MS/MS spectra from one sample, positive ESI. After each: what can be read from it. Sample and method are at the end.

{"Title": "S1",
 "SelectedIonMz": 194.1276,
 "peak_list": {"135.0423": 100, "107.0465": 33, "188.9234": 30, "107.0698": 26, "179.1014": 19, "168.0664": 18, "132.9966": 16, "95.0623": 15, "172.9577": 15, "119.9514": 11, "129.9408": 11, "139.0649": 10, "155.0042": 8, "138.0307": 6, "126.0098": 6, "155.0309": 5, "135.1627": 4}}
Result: Unknown. Retention 22 s.

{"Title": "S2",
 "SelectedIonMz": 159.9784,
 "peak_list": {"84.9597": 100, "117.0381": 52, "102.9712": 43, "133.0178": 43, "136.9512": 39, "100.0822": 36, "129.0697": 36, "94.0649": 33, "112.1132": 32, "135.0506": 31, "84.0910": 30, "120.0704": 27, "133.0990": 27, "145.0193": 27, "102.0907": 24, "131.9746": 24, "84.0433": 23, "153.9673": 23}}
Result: No annotation. Retention 35 s.

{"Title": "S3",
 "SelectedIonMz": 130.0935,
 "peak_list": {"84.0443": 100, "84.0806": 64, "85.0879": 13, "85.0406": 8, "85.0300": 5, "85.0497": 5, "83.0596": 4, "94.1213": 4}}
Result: No annotation. Retention 41 s.

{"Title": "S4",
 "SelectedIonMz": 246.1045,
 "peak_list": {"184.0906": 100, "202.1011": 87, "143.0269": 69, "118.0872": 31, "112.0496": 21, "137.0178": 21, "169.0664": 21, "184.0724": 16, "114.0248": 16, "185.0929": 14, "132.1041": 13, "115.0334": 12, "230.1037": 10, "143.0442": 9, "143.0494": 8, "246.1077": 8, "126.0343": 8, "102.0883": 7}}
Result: By mass alone: 118.0872 C5H12NO2+. Retention 51 s.

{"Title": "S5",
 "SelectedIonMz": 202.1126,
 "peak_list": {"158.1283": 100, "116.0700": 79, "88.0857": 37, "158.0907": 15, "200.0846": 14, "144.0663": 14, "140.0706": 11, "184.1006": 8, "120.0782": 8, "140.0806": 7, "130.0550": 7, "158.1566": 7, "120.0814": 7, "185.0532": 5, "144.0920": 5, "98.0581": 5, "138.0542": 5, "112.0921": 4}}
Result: By mass alone: 88.0857 C3H10N3+. Retention 52 s.

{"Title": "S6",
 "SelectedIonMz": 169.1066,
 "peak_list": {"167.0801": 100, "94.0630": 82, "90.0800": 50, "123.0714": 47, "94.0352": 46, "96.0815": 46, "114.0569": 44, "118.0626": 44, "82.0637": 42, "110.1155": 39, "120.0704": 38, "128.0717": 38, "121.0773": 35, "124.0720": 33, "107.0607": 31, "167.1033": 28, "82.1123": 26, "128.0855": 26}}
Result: Unknown. Retention 63 s.

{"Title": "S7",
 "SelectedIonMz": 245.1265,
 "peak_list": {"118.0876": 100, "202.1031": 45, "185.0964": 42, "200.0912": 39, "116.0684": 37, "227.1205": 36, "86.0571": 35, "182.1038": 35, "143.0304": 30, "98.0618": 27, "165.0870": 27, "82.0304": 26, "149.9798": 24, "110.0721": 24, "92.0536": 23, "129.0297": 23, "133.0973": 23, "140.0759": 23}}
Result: By mass alone: 118.0876 C5H12NO2+, 98.0618 C5H8NO+, 82.0304 C4H4NO+. Retention 66 s.

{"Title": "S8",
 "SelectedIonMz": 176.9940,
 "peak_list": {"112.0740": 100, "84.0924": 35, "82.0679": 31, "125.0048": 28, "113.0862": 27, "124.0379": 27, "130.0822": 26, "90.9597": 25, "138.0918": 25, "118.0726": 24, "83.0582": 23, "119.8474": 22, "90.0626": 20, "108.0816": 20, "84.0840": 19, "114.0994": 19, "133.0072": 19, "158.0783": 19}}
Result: No confident match or formula. Retention 72 s.

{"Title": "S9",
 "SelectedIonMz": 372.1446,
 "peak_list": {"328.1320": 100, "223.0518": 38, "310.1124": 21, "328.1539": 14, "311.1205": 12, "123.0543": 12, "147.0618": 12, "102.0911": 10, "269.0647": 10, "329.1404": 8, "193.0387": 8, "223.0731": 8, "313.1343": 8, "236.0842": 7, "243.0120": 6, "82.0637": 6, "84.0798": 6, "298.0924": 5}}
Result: Losses from the precursor: CO2 to 328.1539. By mass alone: 84.0798 C5H10N+. Retention 74 s.

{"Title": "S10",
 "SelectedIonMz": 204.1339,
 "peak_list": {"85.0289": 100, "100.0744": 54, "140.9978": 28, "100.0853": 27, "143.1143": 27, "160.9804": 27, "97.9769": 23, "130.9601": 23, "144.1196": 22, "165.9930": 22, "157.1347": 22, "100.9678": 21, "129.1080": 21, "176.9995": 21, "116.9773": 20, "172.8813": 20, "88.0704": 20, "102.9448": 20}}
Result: By mass alone: 100.0853 C4H10N3+. Retention 88 s.

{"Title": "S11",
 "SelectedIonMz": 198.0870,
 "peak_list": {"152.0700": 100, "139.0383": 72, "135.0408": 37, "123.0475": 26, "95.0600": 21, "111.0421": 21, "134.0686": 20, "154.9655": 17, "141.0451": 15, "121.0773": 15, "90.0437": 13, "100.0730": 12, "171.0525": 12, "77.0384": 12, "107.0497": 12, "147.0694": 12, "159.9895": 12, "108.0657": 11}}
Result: Losses from the precursor: CH2O2 + H2O to 134.0686. Retention 94 s.

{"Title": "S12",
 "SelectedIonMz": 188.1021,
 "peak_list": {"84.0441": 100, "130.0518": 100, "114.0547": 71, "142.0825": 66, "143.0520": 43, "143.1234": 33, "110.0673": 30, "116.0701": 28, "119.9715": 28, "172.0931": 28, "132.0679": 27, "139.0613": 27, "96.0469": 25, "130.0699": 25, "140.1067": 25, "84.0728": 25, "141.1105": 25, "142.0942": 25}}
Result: Losses from the precursor: CH2O2 to 142.0942. By mass alone: 116.0701 C5H10NO2+. Retention 102 s.

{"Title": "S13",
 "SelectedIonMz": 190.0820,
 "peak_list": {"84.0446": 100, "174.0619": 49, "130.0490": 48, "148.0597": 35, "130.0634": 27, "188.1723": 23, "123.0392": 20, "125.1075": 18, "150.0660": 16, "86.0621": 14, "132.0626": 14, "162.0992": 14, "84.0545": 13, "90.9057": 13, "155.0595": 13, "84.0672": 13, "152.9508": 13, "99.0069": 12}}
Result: C6H12N3O4+; most likely C6H11N3O4 as [M+H]+. No structure assigned. This scan alone may not settle the call. (p = 0.83). Retention 125 s.
Assigned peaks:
148.0597 = C5H10NO4+ (CH2N2 lost)
130.0490 = C5H8NO3+ (CH4N2O lost)
123.0392 = C2H7N2O4+ (C4H5N lost)
99.0069 = C4H3O3+ (C2H9N3O lost)
84.0545 = C3H6N3+ (C3H6O4 lost)
84.0446 = C4H6NO+ (C2H6N2O3 lost)
Ranked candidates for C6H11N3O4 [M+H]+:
10% 5-amino-2-(carbamoylamino)-5-oxopentanoic acid, NC(=O)CCC(NC(N)=O)C(=O)O
9% 2-Guanidinopentanedioic acid, NC(N)=NC(CCC(=O)O)C(=O)O
81% none of these

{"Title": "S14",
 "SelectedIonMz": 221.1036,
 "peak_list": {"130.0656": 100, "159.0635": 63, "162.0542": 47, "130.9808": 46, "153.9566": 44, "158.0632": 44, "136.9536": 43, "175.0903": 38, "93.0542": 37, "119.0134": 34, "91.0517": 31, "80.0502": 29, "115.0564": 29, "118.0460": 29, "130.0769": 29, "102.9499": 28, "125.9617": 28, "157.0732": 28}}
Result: By mass alone: 93.0542 C3H9O3+, 80.0502 C5H6N+. Retention 127 s.

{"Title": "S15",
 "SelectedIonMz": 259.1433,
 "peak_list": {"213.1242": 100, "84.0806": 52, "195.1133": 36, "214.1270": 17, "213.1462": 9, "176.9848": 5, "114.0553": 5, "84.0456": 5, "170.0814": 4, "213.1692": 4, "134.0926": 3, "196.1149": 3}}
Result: Formula candidates: C10H19N4O4+ (73% of fragment height). By mass alone: 84.0806 C5H10N+. Often a marker: 84.0806 (lysine or pipecolate immonium); isomers are possible. Retention 134 s.
